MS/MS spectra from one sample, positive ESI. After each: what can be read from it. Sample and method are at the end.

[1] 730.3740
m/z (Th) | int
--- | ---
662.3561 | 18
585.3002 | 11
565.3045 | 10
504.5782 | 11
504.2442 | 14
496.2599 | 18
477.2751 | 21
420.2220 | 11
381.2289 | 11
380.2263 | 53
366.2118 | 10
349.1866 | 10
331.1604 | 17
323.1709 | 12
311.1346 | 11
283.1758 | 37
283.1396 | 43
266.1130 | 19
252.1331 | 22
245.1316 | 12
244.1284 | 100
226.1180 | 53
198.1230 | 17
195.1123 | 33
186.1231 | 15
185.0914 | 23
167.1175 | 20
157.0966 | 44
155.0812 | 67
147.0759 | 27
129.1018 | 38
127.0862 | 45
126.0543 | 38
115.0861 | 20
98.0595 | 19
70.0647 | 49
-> By mass alone: 147.0759 C5H11N2O3+, 115.0861 C5H11N2O+, 70.0647 C4H8N+. No formula scored well. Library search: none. RT 2.8 min.

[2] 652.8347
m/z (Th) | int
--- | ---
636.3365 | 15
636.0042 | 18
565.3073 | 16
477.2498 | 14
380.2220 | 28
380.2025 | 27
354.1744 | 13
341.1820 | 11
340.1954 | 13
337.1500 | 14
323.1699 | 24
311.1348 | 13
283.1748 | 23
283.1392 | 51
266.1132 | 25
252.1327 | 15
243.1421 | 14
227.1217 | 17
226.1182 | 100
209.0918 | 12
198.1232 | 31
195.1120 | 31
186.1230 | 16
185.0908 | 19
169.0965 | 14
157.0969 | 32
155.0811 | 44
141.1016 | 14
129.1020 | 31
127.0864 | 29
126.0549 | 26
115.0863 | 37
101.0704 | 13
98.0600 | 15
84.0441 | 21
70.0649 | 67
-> By mass alone: 115.0863 C5H11N2O+, 101.0704 C4H9N2O+, 70.0649 C4H8N+. No formula scored well. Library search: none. RT 2.9 min.

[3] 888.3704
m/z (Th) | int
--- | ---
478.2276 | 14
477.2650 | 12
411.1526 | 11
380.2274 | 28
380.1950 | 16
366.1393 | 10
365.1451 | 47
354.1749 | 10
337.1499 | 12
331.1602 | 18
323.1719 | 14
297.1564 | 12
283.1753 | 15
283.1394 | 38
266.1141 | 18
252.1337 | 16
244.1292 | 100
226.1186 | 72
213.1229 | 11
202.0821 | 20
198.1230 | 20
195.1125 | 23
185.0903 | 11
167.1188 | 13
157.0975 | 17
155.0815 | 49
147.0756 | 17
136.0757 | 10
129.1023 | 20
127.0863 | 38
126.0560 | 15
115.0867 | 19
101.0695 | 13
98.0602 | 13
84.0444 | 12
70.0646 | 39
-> C39H54N9O15+; most likely C39H53N9O15 as [M+H]+. No structure assigned. This scan alone may not settle the call. (p = 0.77). RT 3.1 min.
Annotated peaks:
  226.1186 C10H16N3O3+
  195.1125 C10H15N2O2+
  167.1188 C9H15N2O+
  157.0975 C7H13N2O2+
  155.0815 C7H11N2O2+
  147.0756 C5H11N2O3+
  136.0757 C8H10NO+
  129.1023 C6H13N2O+
  127.0863 C6H11N2O+
  126.0560 C6H8NO2+
  115.0867 C5H11N2O+
  98.0602 C5H8NO+
  84.0444 C4H6NO+
  70.0646 C4H8N+
Chance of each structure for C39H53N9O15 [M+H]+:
  CC(C)CC(NC(=O)C(Cc1ccc(O)cc1)NC(=O)C(CC(N)=O)NC(=O)C(N)CO)C(=O)NC(Cc1ccc(O)cc1)C(=O)NC(CC(=O)O)C(=O)NC(CC(N)=O)C(=O)O (in silico) 10%
  other 90%

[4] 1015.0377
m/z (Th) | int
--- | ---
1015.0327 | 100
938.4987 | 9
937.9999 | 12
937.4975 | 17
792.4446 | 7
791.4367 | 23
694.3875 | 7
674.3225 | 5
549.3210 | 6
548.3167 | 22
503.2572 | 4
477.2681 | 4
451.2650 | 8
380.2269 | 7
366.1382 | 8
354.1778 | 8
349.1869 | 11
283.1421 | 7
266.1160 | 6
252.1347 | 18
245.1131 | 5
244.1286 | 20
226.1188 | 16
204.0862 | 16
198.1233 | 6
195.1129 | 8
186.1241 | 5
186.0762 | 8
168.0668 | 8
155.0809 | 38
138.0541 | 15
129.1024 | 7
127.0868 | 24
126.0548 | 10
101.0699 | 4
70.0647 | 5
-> By mass alone: 101.0699 C4H9N2O+, 70.0647 C4H8N+. No formula scored well. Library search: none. RT 3.1 min.

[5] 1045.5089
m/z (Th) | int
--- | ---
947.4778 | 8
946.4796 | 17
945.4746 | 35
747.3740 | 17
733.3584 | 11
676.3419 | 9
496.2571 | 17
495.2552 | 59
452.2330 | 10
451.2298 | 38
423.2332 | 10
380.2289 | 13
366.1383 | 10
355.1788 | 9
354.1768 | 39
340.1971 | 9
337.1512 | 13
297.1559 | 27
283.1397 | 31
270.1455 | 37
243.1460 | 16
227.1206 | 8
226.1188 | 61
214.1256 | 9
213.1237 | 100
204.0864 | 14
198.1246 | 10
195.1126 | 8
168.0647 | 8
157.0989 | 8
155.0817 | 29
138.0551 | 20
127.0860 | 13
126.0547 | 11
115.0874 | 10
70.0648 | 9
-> By mass alone: 115.0874 C5H11N2O+, 70.0648 C4H8N+. No formula scored well. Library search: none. RT 3.1 min.

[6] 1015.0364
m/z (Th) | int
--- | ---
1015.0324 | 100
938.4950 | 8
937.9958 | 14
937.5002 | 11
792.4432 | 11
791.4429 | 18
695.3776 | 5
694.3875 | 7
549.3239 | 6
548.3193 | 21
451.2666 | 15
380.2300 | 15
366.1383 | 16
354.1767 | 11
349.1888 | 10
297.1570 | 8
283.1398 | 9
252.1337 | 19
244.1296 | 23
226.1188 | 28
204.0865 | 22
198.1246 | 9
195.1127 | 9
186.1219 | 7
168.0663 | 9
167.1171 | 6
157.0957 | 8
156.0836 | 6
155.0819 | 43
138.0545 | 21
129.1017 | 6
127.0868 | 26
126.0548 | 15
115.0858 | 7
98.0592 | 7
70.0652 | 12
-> By mass alone: 115.0858 C5H11N2O+, 70.0652 C4H8N+. No formula scored well. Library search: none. RT 3.1 min.

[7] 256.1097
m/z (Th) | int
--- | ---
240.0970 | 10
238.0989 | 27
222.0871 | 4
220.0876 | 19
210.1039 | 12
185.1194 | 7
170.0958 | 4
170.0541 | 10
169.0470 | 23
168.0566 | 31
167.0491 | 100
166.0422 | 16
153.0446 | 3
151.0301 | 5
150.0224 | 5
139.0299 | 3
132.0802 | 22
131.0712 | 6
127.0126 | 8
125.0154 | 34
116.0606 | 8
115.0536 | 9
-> Ion formula probably C13H19ClNO2+. This ion alone may not settle the call. (p = 0.82). RT 3.1 min.
Annotated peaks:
  238.0989 C13H17ClNO+ (H2O lost)
  220.0876 C13H15ClN+ (2 H2O lost)
  210.1039 C12H17ClN+ (CH2O2 lost)
  170.0958 C12H12N+ (CH7ClO2 lost)
  168.0566 C9H11ClN+ (C4H8O2 lost)
  166.0422 C9H9ClN+ (C4H10O2 lost)
  151.0301 C9H8Cl+ (C4H11NO2 lost)
  132.0802 C9H10N+ (C4H9ClO2 lost)
  125.0154 C7H6Cl+ (C6H13NO2 lost)
  115.0536 C9H7+ (C4H12ClNO2 lost)

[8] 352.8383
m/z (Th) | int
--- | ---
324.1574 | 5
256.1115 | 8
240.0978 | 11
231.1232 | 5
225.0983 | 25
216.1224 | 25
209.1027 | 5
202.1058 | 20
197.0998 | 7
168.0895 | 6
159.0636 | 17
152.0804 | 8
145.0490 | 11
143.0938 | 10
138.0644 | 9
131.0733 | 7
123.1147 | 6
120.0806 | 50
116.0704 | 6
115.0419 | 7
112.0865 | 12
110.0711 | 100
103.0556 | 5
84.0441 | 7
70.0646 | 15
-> By mass alone: 116.0704 C5H10NO2+, 70.0646 C4H8N+. No formula scored well. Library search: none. RT 3.3 min.

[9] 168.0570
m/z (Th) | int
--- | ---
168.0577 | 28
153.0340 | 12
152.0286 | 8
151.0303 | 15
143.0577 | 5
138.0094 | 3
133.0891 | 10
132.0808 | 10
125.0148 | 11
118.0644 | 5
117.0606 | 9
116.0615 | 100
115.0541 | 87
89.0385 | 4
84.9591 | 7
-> C9H11ClN+; most likely C9H10ClN as [M+H]+. No structure assigned. Likely class: Benzene and substituted derivatives. (p = 0.76). RT 3.4 min.
Annotated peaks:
  168.0577 C9H11ClN+ (precursor)
  151.0303 C9H8Cl+ (NH3 lost)
  132.0808 C9H10N+ (HCl lost)
  125.0148 C7H6Cl+ (C2H5N lost)

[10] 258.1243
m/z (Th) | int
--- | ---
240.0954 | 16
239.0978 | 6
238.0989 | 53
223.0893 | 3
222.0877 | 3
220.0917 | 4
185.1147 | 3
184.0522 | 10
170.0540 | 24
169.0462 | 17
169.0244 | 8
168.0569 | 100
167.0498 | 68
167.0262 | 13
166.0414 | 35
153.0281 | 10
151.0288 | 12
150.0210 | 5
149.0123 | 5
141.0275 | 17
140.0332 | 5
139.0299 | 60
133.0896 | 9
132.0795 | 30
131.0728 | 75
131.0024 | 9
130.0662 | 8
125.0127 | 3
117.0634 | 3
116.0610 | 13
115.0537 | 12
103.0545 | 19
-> Tentative formulas, best first: C14H16N3O2+ 0.78; C13H21ClNO2+ 0.20. The first would be C14H15N3O2 as [M+H]+. If C14H16N3O2+: assigned ions: 167.0498 C12H7O+, 132.0795 C9H10N+, 130.0662 C9H8N+, 115.0537 C9H7+, 103.0545 C8H7+. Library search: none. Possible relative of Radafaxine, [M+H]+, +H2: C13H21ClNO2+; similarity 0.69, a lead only. RT 3.4 min.

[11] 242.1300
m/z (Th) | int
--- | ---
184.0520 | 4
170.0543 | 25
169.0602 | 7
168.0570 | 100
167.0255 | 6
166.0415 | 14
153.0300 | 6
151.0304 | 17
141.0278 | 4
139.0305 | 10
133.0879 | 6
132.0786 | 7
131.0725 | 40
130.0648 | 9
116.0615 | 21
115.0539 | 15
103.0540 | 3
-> [M+H]+ of C13H20ClNO; best candidate, uncertain: threo-Dihydrobupropion, CC(NC(C)(C)C)C(O)c1cccc(Cl)c1. Likely class: Benzene and substituted derivatives. (p = 0.60). RT 3.6 min.
Annotated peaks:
  168.0570 C9H11ClN+ (C4H10O lost)
  139.0305 C8H8Cl+ (C5H13NO lost)
  115.0539 C9H7+ (C4H14ClNO lost)
Chance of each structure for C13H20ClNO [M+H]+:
  threo-Dihydrobupropion, CC(NC(C)(C)C)C(O)c1cccc(Cl)c1 60%
  other 40%

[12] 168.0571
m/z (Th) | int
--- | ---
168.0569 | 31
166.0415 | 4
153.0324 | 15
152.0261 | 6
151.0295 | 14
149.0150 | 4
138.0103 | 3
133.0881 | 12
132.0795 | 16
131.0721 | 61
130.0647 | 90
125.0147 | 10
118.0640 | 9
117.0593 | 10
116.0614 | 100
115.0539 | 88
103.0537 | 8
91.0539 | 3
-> Composition C9H11ClN+; not identified further. Possibly formed in the source. RT 3.6 min.

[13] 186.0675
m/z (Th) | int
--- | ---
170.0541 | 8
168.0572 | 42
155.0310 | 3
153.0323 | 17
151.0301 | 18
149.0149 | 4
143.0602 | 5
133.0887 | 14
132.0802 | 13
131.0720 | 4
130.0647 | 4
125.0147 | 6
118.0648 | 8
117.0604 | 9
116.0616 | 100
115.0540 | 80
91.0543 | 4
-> C9H13ClNO+; most likely C9H12ClNO as [M+H]+. No structure assigned. Likely class: Benzene and substituted derivatives. (p = 0.82). RT 3.7 min.
Annotated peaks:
  168.0572 C9H11ClN+ (H2O lost)
  151.0301 C9H8Cl+ (H2O + NH3 lost)
  132.0802 C9H10N+ (H3ClO lost)
  125.0147 C7H6Cl+ (C2H7NO lost)

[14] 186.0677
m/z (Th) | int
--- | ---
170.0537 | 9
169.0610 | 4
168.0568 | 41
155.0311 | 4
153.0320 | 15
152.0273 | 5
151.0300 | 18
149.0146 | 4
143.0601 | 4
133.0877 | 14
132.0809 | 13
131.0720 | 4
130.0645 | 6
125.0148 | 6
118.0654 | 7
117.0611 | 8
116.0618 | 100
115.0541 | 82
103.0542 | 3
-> C9H13ClNO+; most likely C9H12ClNO as [M+H]+. No structure assigned. Likely class: Benzene and substituted derivatives. (p = 0.82). RT 3.7 min.
Annotated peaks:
  168.0568 C9H11ClN+ (H2O lost)
  152.0273 C8H7ClN+ (CH6O lost)
  151.0300 C9H8Cl+ (H2O + NH3 lost)
  132.0809 C9H10N+ (H3ClO lost)
  125.0148 C7H6Cl+ (C2H7NO lost)

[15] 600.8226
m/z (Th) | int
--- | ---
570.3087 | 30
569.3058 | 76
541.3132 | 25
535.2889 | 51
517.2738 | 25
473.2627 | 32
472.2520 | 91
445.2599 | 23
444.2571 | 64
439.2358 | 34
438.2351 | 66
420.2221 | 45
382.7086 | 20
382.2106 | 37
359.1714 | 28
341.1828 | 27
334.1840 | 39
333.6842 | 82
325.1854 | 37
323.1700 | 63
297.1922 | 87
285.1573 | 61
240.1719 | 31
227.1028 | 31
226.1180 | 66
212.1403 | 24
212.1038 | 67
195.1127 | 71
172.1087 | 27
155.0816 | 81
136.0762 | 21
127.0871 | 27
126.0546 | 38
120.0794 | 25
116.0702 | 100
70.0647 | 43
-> By mass alone: 116.0702 C5H10NO2+, 70.0647 C4H8N+. No formula scored well. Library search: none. RT 3.7 min.

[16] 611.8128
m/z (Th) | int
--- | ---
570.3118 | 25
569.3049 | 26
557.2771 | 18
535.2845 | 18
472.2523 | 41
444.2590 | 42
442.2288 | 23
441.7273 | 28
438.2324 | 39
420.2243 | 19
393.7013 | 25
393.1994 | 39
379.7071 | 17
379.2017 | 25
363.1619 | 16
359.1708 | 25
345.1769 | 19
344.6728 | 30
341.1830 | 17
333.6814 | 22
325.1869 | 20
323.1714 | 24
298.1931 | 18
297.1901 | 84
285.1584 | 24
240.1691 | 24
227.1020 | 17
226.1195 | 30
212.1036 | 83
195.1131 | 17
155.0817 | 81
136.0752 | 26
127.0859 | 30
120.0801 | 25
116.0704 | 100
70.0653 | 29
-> By mass alone: 116.0704 C5H10NO2+, 70.0653 C4H8N+. No formula scored well. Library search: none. RT 3.8 min.

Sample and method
Organism or sample type: Homo sapiens
Instrument: maXis
Material: saliva
Extract: methanol
Time: time point 3
Method: Vials
Title: SEED - Saliva Metabolomics
